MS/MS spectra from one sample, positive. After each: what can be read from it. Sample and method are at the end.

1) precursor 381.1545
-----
74.097(999)
83.050(431) [C5H7O+]
95.049(449) [C6H7O+]
144.102(592)
147.092(435)
159.080(594) [C11H11O+]
161.096(432) [C11H13O+]
173.096(508) [C12H13O+]
175.075(487) [C11H11O2+]
187.075(423)
189.090(498)
199.112(438) [C14H15O+ (C5H10O7 lost)]
201.090(531)
215.106(723) [C14H15O2+ (C5H10O6 lost)]
227.106(673)
229.086(683) [C14H13O3+ (C5H12O5 lost)]
231.102(598) [C14H15O3+ (C5H10O5 lost)]
243.101(481) [C15H15O3+ (C4H10O5 lost)]
247.097(437) [C14H15O4+ (C5H10O4 lost)]
271.096(677)
275.092(436) [C15H15O5+ (C4H10O3 lost)]
289.107(450) [C16H17O5+ (C3H8O3 lost)]
317.101(797)
335.118(603)
345.136(513)
349.138(879)
363.105(951)
363.151(600)
-----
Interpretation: Tentative composition C19H25O8+. (p = 0.58). RT = 174 s.
Possible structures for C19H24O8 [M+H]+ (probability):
- 8-Oxodiacetoxyscirpenol, CC(=O)OCC12CC(=O)C(C)=CC1OC1C(O)C(OC(C)=O)C2(C)C12CO2 0.18
- 3,15-Diacetyldeoxynivalenol, CC(=O)OCC12C(C=C(C)C(=O)C1O)OC1C(OC(C)=O)CC2(C)C12CO2 0.09
- CC(=O)OCC12C(C=C(C)C(=O)C1OC(C)=O)OC1C(O)CC2(C)C12CO2 0.03
- other 0.70

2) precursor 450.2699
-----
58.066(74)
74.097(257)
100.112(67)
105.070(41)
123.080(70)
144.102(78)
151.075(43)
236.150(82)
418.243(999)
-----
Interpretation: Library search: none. Formula candidates: C21H40NO9+ (86% of fragment height). If C21H40NO9+: peaks explained: 418.243 C20H36NO8+, 236.150 C10H22NO5+, 151.075 C9H11O2+, 123.080 C8H11O+, 105.070 C8H9+. RT = 181 s

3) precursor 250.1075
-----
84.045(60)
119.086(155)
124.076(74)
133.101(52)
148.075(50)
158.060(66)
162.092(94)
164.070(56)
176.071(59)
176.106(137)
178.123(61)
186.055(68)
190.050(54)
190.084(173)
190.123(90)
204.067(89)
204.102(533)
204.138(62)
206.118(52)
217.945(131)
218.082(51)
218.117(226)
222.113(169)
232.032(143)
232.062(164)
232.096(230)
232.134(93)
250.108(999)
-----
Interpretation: Composition C13H16NO4+; not identified further. RT = 185 s

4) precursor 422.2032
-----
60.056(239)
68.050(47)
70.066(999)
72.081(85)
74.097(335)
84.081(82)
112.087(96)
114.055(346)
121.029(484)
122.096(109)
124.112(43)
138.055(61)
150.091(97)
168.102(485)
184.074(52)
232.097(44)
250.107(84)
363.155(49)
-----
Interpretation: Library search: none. Formula: undetermined. Low-mass fragments fit 150.091 C9H12NO+, 138.055 C7H8NO2+, 122.096 C8H12N+, 114.055 C5H8NO2+, 112.087 C5H10N3+, 84.081 C5H10N+, 74.097 C4H12N+, 72.081 C4H10N+. RT = 195 s

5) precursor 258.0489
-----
134.073(299) [C9H10O+•]
212.991(999) [C9H10BrO+ (C2H7N lost)]
258.049(189) [C11H17BrNO+ precursor]
-----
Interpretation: Tentative composition C11H17BrNO+. (p = 0.73). RT = 195 s

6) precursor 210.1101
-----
55.055(39) [C4H7+ (C5H10NNaO3 lost)]
67.055(65) [C5H7+ (C4H10NNaO3 lost)]
69.070(44) [C5H9+ (C4H8NNaO3 lost)]
81.070(40) [C6H9+ (C3H8NNaO3 lost)]
94.065(25) [C6H8N+ (C3H9NaO3 lost)]
95.086(31) [C7H11+ (C2H6NNaO3 lost)]
97.065(28) [C6H9O+ (C3H8NNaO2 lost)]
105.070(38) [C8H9+ (CH8NNaO3 lost)]
122.060(32) [C7H8NO+ (C2H9NaO2 lost)]
123.081(22) [C8H11O+ (CH6NNaO2 lost)]
124.076(42) [C7H10NO+ (C2H7NaO2 lost)]
135.081(21) [C9H11O+ (H6NNaO2 lost)]
136.075(40) [C8H10NO+ (CH7NaO2 lost)]
136.112(30) [C9H14N+ (H3NaO3 lost)]
138.091(27) [C8H12NO+ (CH5NaO2 lost)]
150.054(34)
150.091(130)
164.016(56)
164.069(28) [C7H11NNaO2+ (C2H6O lost)]
164.106(79)
168.139(28)
178.050(62)
182.118(29)
192.011(32)
192.066(50)
192.101(102) [C9H15NNaO2+ (H2O lost)]
196.059(25)
210.110(999) [C9H17NNaO3+ precursor]
-----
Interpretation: Ion C9H17NNaO3+, likely [M+Na]+ of C9H17NO3; structure open. Likely class: Fatty Acyls. This ion alone may not settle the call. (p = 0.91). RT = 200 s

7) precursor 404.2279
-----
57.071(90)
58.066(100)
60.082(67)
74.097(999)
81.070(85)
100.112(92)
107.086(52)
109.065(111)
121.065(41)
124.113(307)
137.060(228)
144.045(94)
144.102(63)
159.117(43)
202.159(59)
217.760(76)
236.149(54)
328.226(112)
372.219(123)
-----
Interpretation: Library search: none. Formula candidates: C19H34NO8+ (69% of fragment height). If C19H34NO8+: main product ions: 236.149 C10H22NO5+, 202.159 C14H20N+, 159.117 C12H15+, 137.060 C8H9O2+, 121.065 C8H9O+, 109.065 C7H9O+, 107.086 C8H11+, 81.070 C6H9+, 57.071 C4H9+. RT = 205 s

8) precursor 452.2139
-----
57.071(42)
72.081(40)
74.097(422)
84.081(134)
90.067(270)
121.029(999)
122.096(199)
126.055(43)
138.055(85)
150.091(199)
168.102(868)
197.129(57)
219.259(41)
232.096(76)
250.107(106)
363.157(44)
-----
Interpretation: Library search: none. Formula: undetermined. Low-mass fragments fit 138.055 C7H8NO2+, 122.096 C8H12N+, 84.081 C5H10N+, 74.097 C4H12N+. RT = 218 s

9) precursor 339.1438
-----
69.071(155) [C5H9+]
74.097(133)
81.070(739) [C6H9+]
99.081(355) [C6H11O+]
105.070(128) [C8H9+]
109.065(582) [C7H9O+]
114.092(399)
119.086(131) [C9H11+]
131.118(287)
141.091(999) [C8H13O2+ (C9H10O5 lost)]
143.118(155)
145.101(131) [C11H13+ (C6H10O7 lost)]
147.080(136) [C10H11O+ (C7H12O6 lost)]
157.101(122) [C12H13+ (C5H10O7 lost)]
159.081(132) [C11H11O+ (C6H12O6 lost)]
159.117(122) [C12H15+ (C5H8O7 lost)]
173.096(171) [C12H13O+ (C5H10O6 lost)]
187.112(139) [C13H15O+ (C4H8O6 lost)]
201.091(137) [C13H13O2+ (C4H10O5 lost)]
203.106(129)
215.107(164) [C14H15O2+ (C3H8O5 lost)]
229.122(148) [C15H17O2+ (C2H6O5 lost)]
257.117(122) [C16H17O3+ (CH6O4 lost)]
261.113(117) [C15H17O4+ (C2H6O3 lost)]
271.202(139)
275.128(147) [C16H19O4+ (CH2O2 + H2O lost)]
303.122(125)
321.138(153)
-----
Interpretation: Ion C17H23O7+, likely [M+H]+ of C17H22O7; structure open. (p = 0.84). RT = 223 s

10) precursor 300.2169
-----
59.050(181) [C3H7O+]
67.055(55) [C5H7+]
69.071(802) [C5H9+]
85.065(148) [C5H9O+]
86.061(48) [C4H8NO+]
95.050(177) [C6H7O+]
98.061(61) [C5H8NO+]
101.060(308) [C5H9O2+ (C11H21NO2 lost)]
115.076(999) [C6H11O2+ (C10H19NO2 lost)]
123.044(50) [C7H7O2+ (C9H23NO2 lost)]
127.076(312) [C7H11O2+ (C9H19NO2 lost)]
140.107(112) [C8H14NO+ (C8H16O3 lost)]
141.055(63) [C7H9O3+ (C9H21NO lost)]
146.081(166) [C6H12NO3+ (C10H18O lost)]
155.070(255) [C8H11O3+ (C8H19NO lost)]
168.102(156) [C9H14NO2+ (C7H16O2 lost)]
208.098(51)
232.154(763) [C11H22NO4+ (C5H8 lost)]
268.118(103)
-----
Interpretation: Tentative composition C16H30NO4+. (p = 0.72). RT = 225 s

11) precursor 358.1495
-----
57.070(79) [C4H9+]
70.066(40) [C4H8N+]
74.097(999) [C4H12N+]
83.050(40) [C5H7O+]
93.070(72) [C7H9+]
109.065(57) [C7H9O+]
140.107(79) [C8H14NO+]
145.023(65)
148.112(125) [C10H14N+]
173.095(51)
189.091(47) [C12H13O2+ (C4H11NO6 lost)]
217.085(48)
235.095(43)
249.112(54) [C14H17O4+ (C2H7NO4 lost)]
263.091(42) [C14H15O5+ (C2H9NO3 lost)]
277.107(55) [C15H17O5+ (CH7NO3 lost)]
295.116(43)
308.114(41) [C15H18NO6+ (CH6O2 lost)]
323.112(49)
-----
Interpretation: Tentative composition C16H24NO8+. This ion alone may not settle the call. (p = 0.87). RT = 232 s

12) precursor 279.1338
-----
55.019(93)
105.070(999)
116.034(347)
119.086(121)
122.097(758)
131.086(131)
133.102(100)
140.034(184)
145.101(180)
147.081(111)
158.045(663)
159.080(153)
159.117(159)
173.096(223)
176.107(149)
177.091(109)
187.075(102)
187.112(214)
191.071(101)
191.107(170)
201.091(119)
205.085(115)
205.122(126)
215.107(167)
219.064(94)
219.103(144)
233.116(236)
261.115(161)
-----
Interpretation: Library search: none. Formula candidates: C14H19N2O4+ (83% of fragment height). The first would be C14H18N2O4 as [M+H]+. If C14H19N2O4+: assigned ions: 219.103 C13H15O3+, 205.122 C13H17O2+, 201.091 C13H13O2+, 191.107 C12H15O2+, 191.071 C11H11O3+, 187.112 C13H15O+, 177.091 C11H13O2+, 176.107 C11H14NO+, 173.096 C12H13O+, 159.117 C12H15+, 159.080 C11H11O+, 158.045 C6H8NO4+, 147.081 C10H11O+, 145.101 C11H13+, 140.034 C6H6NO3+, 133.102 C10H13+, 131.086 C10H11+, 122.097 C8H12N+, 119.086 C9H11+, 116.034 C4H6NO3+, 105.070 C8H9+, 55.019 C3H3O+. RT = 232 s

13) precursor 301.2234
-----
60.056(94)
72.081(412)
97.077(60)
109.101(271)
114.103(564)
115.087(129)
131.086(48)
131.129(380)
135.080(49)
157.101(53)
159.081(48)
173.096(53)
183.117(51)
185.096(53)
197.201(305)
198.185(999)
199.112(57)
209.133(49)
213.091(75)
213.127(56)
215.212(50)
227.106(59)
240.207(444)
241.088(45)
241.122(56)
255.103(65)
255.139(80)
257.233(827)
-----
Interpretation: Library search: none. Formula candidates: C14H29N4O3+ (77% of fragment height). The first would be C14H28N4O3 as [M+H]+. If C14H29N4O3+: fragment formulas: 257.233 C13H29N4O+, 240.207 C13H26N3O+, 215.212 C12H27N2O+, 198.185 C12H24NO+, 197.201 C12H25N2+, 159.081 C11H11O+, 157.101 C12H13+, 135.080 C9H11O+, 131.129 C5H15N4+, 131.086 C10H11+, 115.087 C5H11N2O+, 114.103 C5H12N3+, 109.101 C8H13+, 97.077 C5H9N2+, 72.081 C4H10N+. Mass differences fit CO2 to 257.233. RT = 233 s

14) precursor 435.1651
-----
60.082(113)
69.034(155) [C4H5O+]
74.097(406)
83.050(127) [C5H7O+]
85.029(999) [C4H5O2+]
93.071(107) [C7H9+]
95.050(182) [C6H7O+]
107.086(141) [C8H11+]
109.065(156) [C7H9O+]
111.044(116) [C6H7O2+]
135.081(161) [C9H11O+]
144.102(137)
145.102(111) [C11H13+]
147.080(189) [C10H11O+]
153.128(153) [C10H17O+]
161.096(124) [C11H13O+]
189.092(151) [C12H13O2+]
211.075(128) [C14H11O2+]
213.092(145) [C14H13O2+]
219.039(164)
219.063(121)
223.112(151) [C16H15O+]
253.122(124)
255.161(250)
265.123(141) [C18H17O2+ (C4H10O7 lost)]
311.130(109)
353.138(116) [C21H21O5+ (CH6O4 lost)]
417.155(106) [C22H25O8+ (H2O lost)]
-----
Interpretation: Tentative composition C22H27O9+. (p = 0.63). RT = 251 s

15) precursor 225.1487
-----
71.050(181) [C4H7O+ (C9H14O2 lost)]
81.071(109) [C6H9+ (C7H12O3 lost)]
85.029(826) [C4H5O2+ (C9H16O lost)]
93.070(74) [C7H9+ (C6H12O3 lost)]
95.086(98) [C7H11+ (C6H10O3 lost)]
99.045(699) [C5H7O2+ (C8H14O lost)]
105.070(111) [C8H9+ (C5H12O3 lost)]
107.086(314) [C8H11+ (C5H10O3 lost)]
109.065(174) [C7H9O+ (C6H12O2 lost)]
109.102(83) [C8H13+ (C5H8O3 lost)]
119.086(118) [C9H11+ (C4H10O3 lost)]
121.102(189) [C9H13+ (C4H8O3 lost)]
123.081(186) [C8H11O+ (C5H10O2 lost)]
123.117(418) [C9H15+ (C4H6O3 lost)]
125.096(110) [C8H13O+ (C5H8O2 lost)]
137.060(96) [C8H9O2+ (C5H12O lost)]
137.096(91) [C9H13O+ (C4H8O2 lost)]
149.096(119) [C10H13O+ (C3H8O2 lost)]
151.075(166) [C9H11O2+ (C4H10O lost)]
165.055(96)
165.091(145) [C10H13O2+ (C3H8O lost)]
165.127(82) [C11H17O+ (C2H4O2 lost)]
167.107(195) [C10H15O2+ (C3H6O lost)]
179.107(128) [C11H15O2+ (C2H6O lost)]
182.084(999)
183.138(197) [C11H19O2+ (C2H2O lost)]
207.100(76)
207.138(377) [C13H19O2+ (H2O lost)]
-----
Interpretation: Ion C13H21O3+, likely [M+H]+ of C13H20O3; structure open. (p = 0.81). RT = 263 s

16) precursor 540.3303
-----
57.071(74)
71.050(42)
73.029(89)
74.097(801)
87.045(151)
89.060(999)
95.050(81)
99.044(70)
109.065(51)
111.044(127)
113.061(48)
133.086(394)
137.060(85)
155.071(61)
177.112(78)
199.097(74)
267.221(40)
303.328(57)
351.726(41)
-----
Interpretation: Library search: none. Formula: undetermined. Low-mass fragments fit 155.071 C8H11O3+, 133.086 C6H13O3+, 111.044 C6H7O2+, 109.065 C7H9O+, 99.044 C5H7O2+, 95.050 C6H7O+, 89.060 C4H9O2+, 87.045 C4H7O2+, 74.097 C4H12N+, 73.029 C3H5O2+. Often a marker: 133.086 (polyethylene glycol unit), 89.060 (polyethylene glycol unit); isomers are possible. RT = 269 s

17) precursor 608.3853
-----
59.050(51) [C3H7O+]
73.029(62) [C3H5O2+]
73.065(66) [C4H9O+]
74.097(174)
87.045(999) [C4H7O2+]
89.060(431) [C4H9O2+ (*CCOCCO)]
95.050(70) [C6H7O+]
113.060(207) [C6H9O2+]
131.071(98) [C6H11O3+]
133.086(140) [C6H13O3+ (*CCOCCOCCO)]
157.087(42) [C8H13O3+]
-----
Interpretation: [M+NH4]+ of C26H54O14, probably HO-PEG13-OH, OCCOCCOCCOCCOCCOCCOCCOCCOCCOCCOCCOCCOCCO. (p = 0.76). RT = 272 s.
Possible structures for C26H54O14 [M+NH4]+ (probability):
- HO-PEG13-OH, OCCOCCOCCOCCOCCOCCOCCOCCOCCOCCOCCOCCOCCO 0.76
- other 0.24

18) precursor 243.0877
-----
169.101(13)
172.087(258) [C10H10N3+ (C2HNO2 lost)]
173.096(10)
183.117(11)
197.133(20)
198.066(44) [C11H8N3O+ (CH3NO lost)]
200.082(65) [C11H10N3O+ (HNCO lost)]
215.106(13)
216.077(247) [C11H10N3O2+ (HCN lost)]
243.087(999) [C12H11N4O2+ precursor]
-----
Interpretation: [M+H]+ of C12H10N4O2; best candidate, uncertain: lumichrome, Cc1cc2nc3[nH]c(=O)[nH]c(=O)c3nc2cc1C. Likely class: Pteridines and derivatives. (p = 0.67). RT = 275 s.
Possible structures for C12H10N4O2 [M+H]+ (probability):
- lumichrome, Cc1cc2nc3[nH]c(=O)[nH]c(=O)c3nc2cc1C 0.67
- 8,9-dimethyl-1H-pyrimido[5,4-c]cinnoline-2,4-dione, Cc1cc2nnc3c(=O)[nH]c(=O)[nH]c3c2cc1C 0.07
- other 0.26

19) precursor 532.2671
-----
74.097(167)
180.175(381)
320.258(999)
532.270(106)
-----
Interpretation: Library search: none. Formula candidates: C25H43NO9P+ (91% of fragment height); C30H39NNaO6+ (91% of fragment height). The first would be C25H42NO9P as [M+H]+. If C25H43NO9P+: fragments: 320.258 C20H34NO2+, 180.175 C12H22N+, 74.097 C4H12N+. RT = 277 s

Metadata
Source given for the study: environmental samples
Instrument: Q Exactive HF
Study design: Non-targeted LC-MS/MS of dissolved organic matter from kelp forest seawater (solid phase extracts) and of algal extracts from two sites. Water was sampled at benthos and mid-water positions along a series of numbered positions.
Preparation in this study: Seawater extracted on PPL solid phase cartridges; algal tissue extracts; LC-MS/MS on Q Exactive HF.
Water position: Benthos
Extract: PPL solid phase extraction
Material: seawater dissolved organic matter
Setting: kelp forest site 1
Title: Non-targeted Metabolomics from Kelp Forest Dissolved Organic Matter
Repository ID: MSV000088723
